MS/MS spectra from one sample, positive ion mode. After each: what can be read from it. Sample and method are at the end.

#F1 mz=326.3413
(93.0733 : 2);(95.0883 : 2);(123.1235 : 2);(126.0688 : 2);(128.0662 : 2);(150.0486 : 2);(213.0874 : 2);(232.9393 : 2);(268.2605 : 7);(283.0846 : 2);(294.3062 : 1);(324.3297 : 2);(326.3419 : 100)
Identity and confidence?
Best ion formula, uncertain: C21H44NO+. This scan alone may not settle the call. Eluted at 5.5 min.

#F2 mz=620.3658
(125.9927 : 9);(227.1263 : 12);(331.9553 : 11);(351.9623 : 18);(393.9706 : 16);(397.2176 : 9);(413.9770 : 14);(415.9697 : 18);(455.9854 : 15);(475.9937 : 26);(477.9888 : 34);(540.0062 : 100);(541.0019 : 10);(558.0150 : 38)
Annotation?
Composition C30H54NO12+; not identified further. This scan alone may not settle the call. Much of the strong signal is not assigned to this ion. Eluted at 5.3 min.

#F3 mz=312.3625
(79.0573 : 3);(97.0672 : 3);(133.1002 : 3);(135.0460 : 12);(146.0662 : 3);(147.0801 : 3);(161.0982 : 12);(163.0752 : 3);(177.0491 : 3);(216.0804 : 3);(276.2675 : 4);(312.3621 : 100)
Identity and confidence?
Best ion formula, uncertain: C21H46N+. This scan alone may not settle the call. Eluted at 6.9 min.

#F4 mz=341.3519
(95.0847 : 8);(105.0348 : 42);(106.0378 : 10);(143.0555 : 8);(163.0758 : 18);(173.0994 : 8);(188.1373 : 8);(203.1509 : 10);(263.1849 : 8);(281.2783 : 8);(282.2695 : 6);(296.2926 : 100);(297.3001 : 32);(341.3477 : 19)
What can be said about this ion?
Composition C21H45N2O+; not identified further. This scan alone may not settle the call. Eluted at 6.1 min.

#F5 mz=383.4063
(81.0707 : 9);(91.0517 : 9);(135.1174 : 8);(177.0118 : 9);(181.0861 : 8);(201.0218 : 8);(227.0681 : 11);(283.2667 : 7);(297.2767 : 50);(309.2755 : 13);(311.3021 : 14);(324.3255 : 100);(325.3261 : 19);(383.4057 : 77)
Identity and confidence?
Low-mass fragments fit 135.1174 C10H15+, 81.0707 C6H9+. No formula scored well. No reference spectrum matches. Eluted at 6.7 min.

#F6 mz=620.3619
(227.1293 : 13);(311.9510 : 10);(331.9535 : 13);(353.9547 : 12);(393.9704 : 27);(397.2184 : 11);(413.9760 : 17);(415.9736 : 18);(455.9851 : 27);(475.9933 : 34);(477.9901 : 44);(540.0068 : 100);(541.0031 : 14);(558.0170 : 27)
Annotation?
Composition C30H54NO12+; not identified further. This scan alone may not settle the call. Much of the strong signal is not assigned to this ion. Eluted at 5.4 min.

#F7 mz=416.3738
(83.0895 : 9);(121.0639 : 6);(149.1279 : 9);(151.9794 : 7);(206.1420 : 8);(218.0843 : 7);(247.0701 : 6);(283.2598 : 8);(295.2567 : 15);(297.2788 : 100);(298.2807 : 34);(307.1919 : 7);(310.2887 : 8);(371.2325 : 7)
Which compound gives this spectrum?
Best ion formula, uncertain: C24H50NO4+. This scan alone may not settle the call. Confidence 0.81. Eluted at 6.4 min.
Peaks: 297.2788 = C19H37O2+ | 121.0639 = C8H9O+

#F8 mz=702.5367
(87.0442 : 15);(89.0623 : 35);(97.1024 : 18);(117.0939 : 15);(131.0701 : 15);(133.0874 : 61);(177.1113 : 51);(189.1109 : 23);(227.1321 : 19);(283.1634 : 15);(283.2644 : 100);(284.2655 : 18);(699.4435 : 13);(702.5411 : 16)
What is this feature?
Composition C35H76NO12+; not identified further. This scan alone may not settle the call. Eluted at 6.7 min.

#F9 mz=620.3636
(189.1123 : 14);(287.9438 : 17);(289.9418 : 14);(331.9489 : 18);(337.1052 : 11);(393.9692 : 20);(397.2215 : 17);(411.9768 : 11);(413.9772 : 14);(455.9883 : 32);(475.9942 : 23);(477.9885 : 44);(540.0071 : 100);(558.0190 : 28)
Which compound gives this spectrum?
Composition C30H54NO12+; not identified further. This scan alone may not settle the call. Much of the strong signal is not assigned to this ion. Eluted at 5.3 min.

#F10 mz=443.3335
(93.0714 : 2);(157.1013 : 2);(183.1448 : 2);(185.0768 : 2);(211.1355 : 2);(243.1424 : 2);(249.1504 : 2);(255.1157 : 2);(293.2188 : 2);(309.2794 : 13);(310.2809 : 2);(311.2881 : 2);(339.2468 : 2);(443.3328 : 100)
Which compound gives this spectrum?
Best ion formula, uncertain: C23H48NaO6+. Another ion of the same compound would help confirm this. Eluted at 6.8 min.

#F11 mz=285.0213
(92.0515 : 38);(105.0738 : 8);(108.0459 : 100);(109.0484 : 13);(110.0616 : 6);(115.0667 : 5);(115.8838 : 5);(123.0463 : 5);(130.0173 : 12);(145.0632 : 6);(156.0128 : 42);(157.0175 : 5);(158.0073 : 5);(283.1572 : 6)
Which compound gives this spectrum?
[M+H]+ of C10H9ClN4O2S, probably Sulfachloropyridazine, Nc1ccc(S(=O)(=O)Nc2ccc(Cl)nn2)cc1. Eluted at 2.6 min.

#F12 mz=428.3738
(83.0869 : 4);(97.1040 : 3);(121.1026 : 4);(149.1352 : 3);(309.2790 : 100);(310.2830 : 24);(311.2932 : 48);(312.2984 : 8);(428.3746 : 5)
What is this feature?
Tentatively CCCCCCCCC=CCCCCCCCC(=O)OCC[N+](C)(CCO)CCO or a related isomer (C25H50NO4, [M]+). Confidence 0.52. Eluted at 6.6 min.
Possible structures for C25H50NO4 [M]+ (probability): 52% CCCCCCCCC=CCCCCCCCC(=O)OCC[N+](C)(CCO)CCO | 48% none of these
Peaks: 428.3746 = C25H50NO4+ (precursor) | 311.2932 = C20H39O2+ | 309.2790 = C20H37O2+

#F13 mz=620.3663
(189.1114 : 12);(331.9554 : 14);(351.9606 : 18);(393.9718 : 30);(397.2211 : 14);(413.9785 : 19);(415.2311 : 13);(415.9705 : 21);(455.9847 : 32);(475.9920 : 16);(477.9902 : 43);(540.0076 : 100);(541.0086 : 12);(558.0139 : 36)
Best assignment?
Composition C30H54NO12+; not identified further. This scan alone may not settle the call. Much of the strong signal is not assigned to this ion. Eluted at 5.4 min.

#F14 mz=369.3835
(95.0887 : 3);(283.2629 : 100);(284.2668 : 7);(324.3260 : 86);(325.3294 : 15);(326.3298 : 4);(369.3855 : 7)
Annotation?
Composition C23H49N2O+; not identified further. This scan alone may not settle the call. Eluted at 6.5 min.

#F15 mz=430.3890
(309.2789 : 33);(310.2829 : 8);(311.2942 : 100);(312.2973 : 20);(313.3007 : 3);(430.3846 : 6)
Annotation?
Tentatively bis(2-hydroxyethyl)-methyl-(2-octadecanoyloxyethyl)azanium, CCCCCCCCCCCCCCCCCC(=O)OCC[N+](C)(CCO)CCO or a related isomer (C25H52NO4, [M]+). This scan alone may not settle the call. Confidence 0.55. Eluted at 6.7 min.
Possible structures (probability): 55% bis(2-hydroxyethyl)-methyl-(2-octadecanoyloxyethyl)azanium, CCCCCCCCCCCCCCCCCC(=O)OCC[N+](C)(CCO)CCO as [M]+ | 3% 2-(2-prop-2-enoxyethoxy)ethyl octadecanoate, C=CCOCCOCCOC(=O)CCCCCCCCCCCCCCCCC as [M+NH4]+ | 3% 2-[2-[2-(methylamino)ethoxy]ethoxy]ethyl octadecanoate, CCCCCCCCCCCCCCCCCC(=O)OCCOCCOCCNC as [M+H]+ | 39% none of these
Peaks: 430.3846 = C25H52NO4+ (precursor) | 311.2942 = C20H39O2+

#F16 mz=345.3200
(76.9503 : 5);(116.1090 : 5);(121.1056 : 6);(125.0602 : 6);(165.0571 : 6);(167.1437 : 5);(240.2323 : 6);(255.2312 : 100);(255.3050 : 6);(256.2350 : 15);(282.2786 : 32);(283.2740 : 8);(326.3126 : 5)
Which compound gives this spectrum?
Low-mass fragments fit 125.0602 C7H9O2+. No formula scored well. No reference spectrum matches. Eluted at 5.7 min.

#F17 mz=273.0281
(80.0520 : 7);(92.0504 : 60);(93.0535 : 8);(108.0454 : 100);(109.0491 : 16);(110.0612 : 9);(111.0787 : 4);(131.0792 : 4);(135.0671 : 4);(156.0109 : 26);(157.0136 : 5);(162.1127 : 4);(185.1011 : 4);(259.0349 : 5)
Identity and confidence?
Low-mass fragments fit 108.0454 C6H6NO+, 92.0504 C6H6N+. Formula candidates: C8H9N4O5S+ (score 0.20, explains 65%). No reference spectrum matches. Eluted at 2.4 min.

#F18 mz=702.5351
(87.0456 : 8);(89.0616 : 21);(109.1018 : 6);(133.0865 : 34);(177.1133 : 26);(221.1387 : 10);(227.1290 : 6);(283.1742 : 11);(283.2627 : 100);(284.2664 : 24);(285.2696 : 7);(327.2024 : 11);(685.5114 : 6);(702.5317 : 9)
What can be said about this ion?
Tentatively CCCCCCCCCCCCCOCCOCCOCCOCCOCCOCCOCCOCCOCCOCCOCCO or a related isomer (C35H72O12, [M+NH4]+). Class: Organooxygen compounds. Confidence 0.50. Eluted at 6.6 min.
Possible structures for C35H72O12 [M+NH4]+ (probability): 39% CCCCCCCCCCCCCOCCOCCOCCOCCOCCOCCOCCOCCOCCOCCOCCO | 7% CC(C)CCCCCCCCCCOCCOCCOCCOCCOCCOCCOCCOCCOCCOCCOCCO | 54% none of these
Peaks: 702.5317 = C35H76NO12+ (precursor) | 685.5114 = C35H73O12+ (loss of NH3) | 327.2024 = C14H31O8+ | 283.2627 = C18H35O2+ | 283.1742 = C12H27O7+ | 227.1290 = C12H19O4+ | 221.1387 = C10H21O5+ | 177.1133 = C8H17O4+ | 133.0865 = C6H13O3+ | 109.1018 = C8H13+

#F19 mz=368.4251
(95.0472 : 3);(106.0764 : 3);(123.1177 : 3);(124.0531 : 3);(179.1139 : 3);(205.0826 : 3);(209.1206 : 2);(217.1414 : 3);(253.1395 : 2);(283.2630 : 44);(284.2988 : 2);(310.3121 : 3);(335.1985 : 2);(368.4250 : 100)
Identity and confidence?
Best ion formula, uncertain: C25H54N+. Eluted at 6.3 min.

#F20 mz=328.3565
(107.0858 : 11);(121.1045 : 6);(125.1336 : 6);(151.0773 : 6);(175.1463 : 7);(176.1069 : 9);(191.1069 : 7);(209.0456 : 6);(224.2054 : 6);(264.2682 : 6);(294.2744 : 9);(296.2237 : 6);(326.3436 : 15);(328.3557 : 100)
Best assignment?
Best ion formula, uncertain: C21H46NO+. This scan alone may not settle the call. Eluted at 5.2 min.

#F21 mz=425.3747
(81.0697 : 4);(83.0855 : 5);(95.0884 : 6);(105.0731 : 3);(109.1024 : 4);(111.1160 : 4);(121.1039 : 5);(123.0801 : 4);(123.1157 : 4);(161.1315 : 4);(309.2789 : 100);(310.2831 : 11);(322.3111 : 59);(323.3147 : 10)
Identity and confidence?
Likely formula C25H48N2O3 ([M+H]+, ion C25H49N2O3+). This scan alone may not settle the call. Confidence 0.75. Eluted at 6.3 min.
Possible structures (probability): 28% CCCCCCCCC=CCCCCCCCC(=O)NCCC[N+](C)(C)CC(=O)[O-] as [M+H]+ | 6% CCCCCCCCC=CCCCCCCCC(=O)NCCC[N+](C)(C)CC(=O)O as [M]+ | 4% CCCCCCC=CCCCCCCCCCC(=O)NCCC[N+](C)(C)CC(=O)[O-] as [M+H]+ | 62% none of these
Peaks: 322.3111 = C21H40NO+ | 309.2789 = C20H37O2+ | 111.1160 = C8H15+ | 83.0855 = C6H11+ | 81.0697 = C6H9+

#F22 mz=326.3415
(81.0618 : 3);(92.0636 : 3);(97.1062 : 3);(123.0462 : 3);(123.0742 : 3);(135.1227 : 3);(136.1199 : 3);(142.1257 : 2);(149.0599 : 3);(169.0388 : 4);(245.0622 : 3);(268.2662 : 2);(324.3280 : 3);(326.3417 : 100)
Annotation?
Best ion formula, uncertain: C21H44NO+. This scan alone may not settle the call. Eluted at 5.4 min.

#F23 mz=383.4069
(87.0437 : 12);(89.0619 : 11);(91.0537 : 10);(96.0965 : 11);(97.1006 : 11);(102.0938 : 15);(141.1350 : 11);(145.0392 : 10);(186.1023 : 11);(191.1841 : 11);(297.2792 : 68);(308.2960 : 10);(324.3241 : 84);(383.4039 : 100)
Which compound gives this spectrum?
Low-mass fragments fit 97.1006 C7H13+, 91.0537 C7H7+, 87.0437 C4H7O2+. No formula scored well. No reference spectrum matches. Eluted at 6.8 min.

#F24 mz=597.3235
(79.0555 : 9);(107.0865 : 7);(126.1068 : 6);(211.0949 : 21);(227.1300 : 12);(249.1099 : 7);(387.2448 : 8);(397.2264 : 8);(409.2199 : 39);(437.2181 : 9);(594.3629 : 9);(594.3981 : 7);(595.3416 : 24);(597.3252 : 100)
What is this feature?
Composition C29H50NaO11+; not identified further. This scan alone may not settle the call. Eluted at 5.1 min.

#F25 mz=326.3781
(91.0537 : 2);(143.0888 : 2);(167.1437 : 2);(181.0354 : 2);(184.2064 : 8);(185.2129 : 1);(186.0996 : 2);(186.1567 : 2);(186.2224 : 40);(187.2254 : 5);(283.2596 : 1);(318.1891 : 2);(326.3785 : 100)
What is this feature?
[M]+ of C22H48N; probably Didecyl-dimethylammonium, CCCCCCCCCC[N+](C)(C)CCCCCCCCCC or a near isomer. Class: Organonitrogen compounds. This scan alone may not settle the call. Confidence 0.79. Eluted at 6.6 min.
Possible structures for C22H48N [M]+ (probability): 27% Didecyl-dimethylammonium, CCCCCCCCCC[N+](C)(C)CCCCCCCCCC | 73% none of these
Peaks: 326.3785 = C22H48N+ (precursor) | 186.2224 = C12H28N+ | 184.2064 = C12H26N+

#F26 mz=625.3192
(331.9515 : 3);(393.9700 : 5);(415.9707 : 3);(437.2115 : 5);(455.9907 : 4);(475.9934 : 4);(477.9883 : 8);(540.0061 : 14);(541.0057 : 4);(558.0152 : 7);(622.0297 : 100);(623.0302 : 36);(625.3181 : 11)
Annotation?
Best ion formula, uncertain: C30H50NaO12+. This scan alone may not settle the call. Much of the strong signal is not assigned to this ion. Eluted at 5.3 min.

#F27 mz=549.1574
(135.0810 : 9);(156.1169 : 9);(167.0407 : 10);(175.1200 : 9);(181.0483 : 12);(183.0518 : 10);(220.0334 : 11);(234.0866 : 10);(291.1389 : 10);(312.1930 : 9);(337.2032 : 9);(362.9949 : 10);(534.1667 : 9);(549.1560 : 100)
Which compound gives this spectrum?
Best ion formula, uncertain: C24H30NaO13+. This scan alone may not settle the call. Eluted at 3.3 min.

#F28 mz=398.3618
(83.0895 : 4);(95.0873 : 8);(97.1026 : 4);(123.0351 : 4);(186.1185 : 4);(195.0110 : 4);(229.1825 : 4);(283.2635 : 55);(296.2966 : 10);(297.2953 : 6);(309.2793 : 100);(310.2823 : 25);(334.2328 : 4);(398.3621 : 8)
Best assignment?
Composition C24H48NO3+; not identified further. This scan alone may not settle the call. Confidence 0.91. Eluted at 6.4 min.
Possible structures for C24H48NO3 [M]+ (probability): 8% CCCCCCCCC=CCCCCCCCC(=O)OCC[N+](C)(C)CCO | 92% none of these
Peaks: 398.3621 = C24H48NO3+ (precursor) | 309.2793 = C20H37O2+ (loss of C4H11NO) | 296.2966 = C19H38NO+ | 283.2635 = C18H35O2+

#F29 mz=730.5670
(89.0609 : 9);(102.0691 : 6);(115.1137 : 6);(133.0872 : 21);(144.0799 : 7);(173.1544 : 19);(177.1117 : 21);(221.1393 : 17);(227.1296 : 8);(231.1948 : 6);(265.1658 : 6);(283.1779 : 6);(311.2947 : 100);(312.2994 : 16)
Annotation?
Best ion formula, uncertain: C37H80NO12+. Confidence 0.57. Eluted at 7.0 min.
Possible structures for C37H76O12 [M+NH4]+ (probability): 28% CCCCCCCCCCCCCCCOCCOCCOCCOCCOCCOCCOCCOCCOCCOCCOCCO | 72% none of these
Peaks: 311.2947 = C20H39O2+ | 265.1658 = C12H25O6+ | 231.1948 = C13H27O3+ | 221.1393 = C10H21O5+ | 177.1117 = C8H17O4+ | 173.1544 = C10H21O2+

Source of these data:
Organism: Homo sapiens
Instrument: maXis
Extract: methanol 100%
Treatment: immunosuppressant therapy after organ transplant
Side: Right
Time: clinic visit
Method: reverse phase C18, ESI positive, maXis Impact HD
Material: hand skin swab
Clinical group: transplant recipients, chronic illness
Title: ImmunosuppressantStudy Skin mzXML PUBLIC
